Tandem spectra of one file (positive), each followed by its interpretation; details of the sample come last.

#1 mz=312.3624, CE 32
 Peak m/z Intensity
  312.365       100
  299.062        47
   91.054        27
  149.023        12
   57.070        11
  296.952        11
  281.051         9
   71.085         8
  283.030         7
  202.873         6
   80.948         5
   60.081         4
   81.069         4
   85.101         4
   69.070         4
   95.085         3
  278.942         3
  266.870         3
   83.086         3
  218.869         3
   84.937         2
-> Fragments with one fitting formula: 91.054 C7H7+, 85.101 C6H13+, 83.086 C6H11+, 71.085 C5H11+, 69.070 C5H9+, 60.081 C3H10N+, 57.070 C4H9+. Possible markers: 91.054 (benzyl or tropylium). No confident formula. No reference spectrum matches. The spectrum may be mixed. Elutes at 894 s.

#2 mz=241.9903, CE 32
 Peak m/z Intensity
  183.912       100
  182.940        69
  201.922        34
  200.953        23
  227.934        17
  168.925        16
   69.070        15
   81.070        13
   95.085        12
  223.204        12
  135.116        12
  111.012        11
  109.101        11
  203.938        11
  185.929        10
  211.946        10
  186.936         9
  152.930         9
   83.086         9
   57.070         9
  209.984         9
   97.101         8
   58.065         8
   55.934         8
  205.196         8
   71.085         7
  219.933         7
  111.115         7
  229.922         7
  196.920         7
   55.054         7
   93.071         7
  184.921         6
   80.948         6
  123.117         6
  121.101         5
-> Reads as inorganic or metal-containing ion. Elutes at 895 s.

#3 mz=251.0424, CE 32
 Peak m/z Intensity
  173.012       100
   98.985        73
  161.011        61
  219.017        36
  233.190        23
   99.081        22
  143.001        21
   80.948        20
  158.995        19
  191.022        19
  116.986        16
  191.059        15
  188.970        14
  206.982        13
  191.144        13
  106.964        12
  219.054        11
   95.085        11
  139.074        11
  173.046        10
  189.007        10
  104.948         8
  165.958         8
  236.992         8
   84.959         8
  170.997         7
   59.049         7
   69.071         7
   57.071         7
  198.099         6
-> Reads as metal adduct ion. The spectrum may be mixed. Elutes at 895 s.

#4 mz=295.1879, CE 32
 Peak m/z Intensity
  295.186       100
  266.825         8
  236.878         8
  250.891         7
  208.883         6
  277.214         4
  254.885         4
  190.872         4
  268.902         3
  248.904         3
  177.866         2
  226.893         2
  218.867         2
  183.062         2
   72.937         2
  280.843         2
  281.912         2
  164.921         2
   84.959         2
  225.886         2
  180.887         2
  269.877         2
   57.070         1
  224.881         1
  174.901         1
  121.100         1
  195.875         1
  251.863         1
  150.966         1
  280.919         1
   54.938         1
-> Reads as inorganic or metal-containing ion. Elutes at 893 s.

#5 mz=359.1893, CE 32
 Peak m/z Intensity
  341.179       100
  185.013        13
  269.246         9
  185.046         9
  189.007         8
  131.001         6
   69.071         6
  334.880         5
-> Reads as metal adduct ion. Elutes at 896 s.

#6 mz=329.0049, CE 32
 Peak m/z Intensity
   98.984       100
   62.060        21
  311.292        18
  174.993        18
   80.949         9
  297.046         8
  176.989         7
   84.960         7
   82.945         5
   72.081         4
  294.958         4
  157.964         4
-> Reads as inorganic or metal-containing ion. This scan alone may not settle the call. The spectrum may be mixed. Elutes at 894 s.

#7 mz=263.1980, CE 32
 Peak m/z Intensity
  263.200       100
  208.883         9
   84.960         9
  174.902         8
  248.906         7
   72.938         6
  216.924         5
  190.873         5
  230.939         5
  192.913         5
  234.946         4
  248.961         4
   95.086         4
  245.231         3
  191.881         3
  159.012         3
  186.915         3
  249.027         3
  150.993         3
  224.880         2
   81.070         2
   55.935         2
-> Ion formula C15H28NaO2+; adduct and structure open. Another ion of the same compound would help confirm this. Elutes at 894 s.

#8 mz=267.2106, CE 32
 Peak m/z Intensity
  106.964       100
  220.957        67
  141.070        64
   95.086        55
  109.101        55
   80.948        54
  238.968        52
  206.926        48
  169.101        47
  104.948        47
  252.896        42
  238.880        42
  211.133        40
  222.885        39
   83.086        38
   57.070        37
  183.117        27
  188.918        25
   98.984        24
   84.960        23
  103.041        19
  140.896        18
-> Ion formula C20H27+; adduct and structure open. Another ion of the same compound would help confirm this. The spectrum may be mixed. Elutes at 896 s.

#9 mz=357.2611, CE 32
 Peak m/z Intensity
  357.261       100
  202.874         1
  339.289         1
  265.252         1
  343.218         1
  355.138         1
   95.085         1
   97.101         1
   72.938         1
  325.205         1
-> Ion formula C18H38NaO5+; adduct and structure open. Another ion of the same compound would help confirm this. Elutes at 894 s.

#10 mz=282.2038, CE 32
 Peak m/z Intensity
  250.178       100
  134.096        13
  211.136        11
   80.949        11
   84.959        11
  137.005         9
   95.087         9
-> Mass differences fit CH4O to 250.178. No confident formula. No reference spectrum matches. Elutes at 895 s.

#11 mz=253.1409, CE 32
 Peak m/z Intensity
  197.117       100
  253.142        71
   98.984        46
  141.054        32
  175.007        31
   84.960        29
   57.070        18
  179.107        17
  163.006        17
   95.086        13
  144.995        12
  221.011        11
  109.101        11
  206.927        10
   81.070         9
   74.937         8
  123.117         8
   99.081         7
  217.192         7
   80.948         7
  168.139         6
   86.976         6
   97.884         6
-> Tentative composition C12H22NaO4+. The call may need more than this one scan. The spectrum may be mixed. Elutes at 895 s.
Peaks:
- 57.070 C4H9+ (C8H13NaO4 lost)
- 81.070 C6H9+ (C6H13NaO4 lost)
- 95.086 C7H11+ (C5H11NaO4 lost)
- 99.081 C6H11O+ (C6H11NaO3 lost)
- 109.101 C8H13+ (C4H9NaO4 lost)
- 123.117 C9H15+ (C3H7NaO4 lost)
- 141.054 C7H9O3+ (C5H13NaO lost)
- 179.107 C11H15O2+ (CH7NaO2 lost)
- 197.117 C11H17O3+ (CH5NaO lost)
- 253.142 precursor

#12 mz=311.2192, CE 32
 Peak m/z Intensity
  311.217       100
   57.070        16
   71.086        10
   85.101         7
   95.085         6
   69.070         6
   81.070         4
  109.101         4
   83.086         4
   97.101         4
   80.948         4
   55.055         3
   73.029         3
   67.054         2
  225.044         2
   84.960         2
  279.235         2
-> Tentative composition C16H32NaO4+. The spectrum may be mixed. Elutes at 896 s.
Peaks:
- 55.055 C4H7+
- 57.070 C4H9+
- 67.054 C5H7+
- 69.070 C5H9+
- 71.086 C5H11+
- 73.029 C3H5O2+
- 81.070 C6H9+
- 83.086 C6H11+
- 85.101 C6H13+
- 95.085 C7H11+
- 97.101 C7H13+
- 109.101 C8H13+
- 311.217 precursor

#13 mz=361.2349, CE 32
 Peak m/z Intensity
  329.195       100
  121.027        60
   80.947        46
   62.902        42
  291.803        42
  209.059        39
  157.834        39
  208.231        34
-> Ion formula C20H34NaO4+; adduct and structure open. Another ion of the same compound would help confirm this. The spectrum may be mixed. Elutes at 897 s.

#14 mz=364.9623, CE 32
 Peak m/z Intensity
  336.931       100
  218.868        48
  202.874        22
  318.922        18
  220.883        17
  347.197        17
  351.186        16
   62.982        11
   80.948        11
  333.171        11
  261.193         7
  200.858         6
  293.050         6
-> Reads as inorganic or metal-containing ion. Elutes at 895 s.

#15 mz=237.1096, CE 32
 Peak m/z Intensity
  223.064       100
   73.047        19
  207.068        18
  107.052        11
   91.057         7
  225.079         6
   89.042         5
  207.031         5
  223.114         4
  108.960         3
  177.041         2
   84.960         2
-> Reads as siloxane background ion. The spectrum may be mixed. Elutes at 893 s.

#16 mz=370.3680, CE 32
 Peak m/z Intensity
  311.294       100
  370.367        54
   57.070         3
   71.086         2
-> Likely Choline stearate, CCCCCCCCCCCCCCCCCC(=O)OCC[N+](C)(C)C or a close isomer (C23H48NO2, [M]+). Likely class: Organonitrogen compounds. Elutes at 893 s.
Ranked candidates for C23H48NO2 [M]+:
- Choline stearate, CCCCCCCCCCCCCCCCCC(=O)OCC[N+](C)(C)C 79%
- something else 21%
Peaks:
- 311.294 C20H39O2+ (C3H9N lost)
- 370.367 precursor

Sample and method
Source: Homo sapiens
Mass spectrometer: Thermo Q Exactive HF-X Orbitrap
Study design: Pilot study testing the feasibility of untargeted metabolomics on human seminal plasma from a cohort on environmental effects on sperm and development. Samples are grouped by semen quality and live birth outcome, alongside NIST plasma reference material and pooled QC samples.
This injection: clinical group: low semen quality; material: seminal plasma; birth outcome: Not-live birth; chromatography: Reversed phase; Acquity UPLC HSS T3 C18 (100 x 2.1mm, 1.8um)
Project: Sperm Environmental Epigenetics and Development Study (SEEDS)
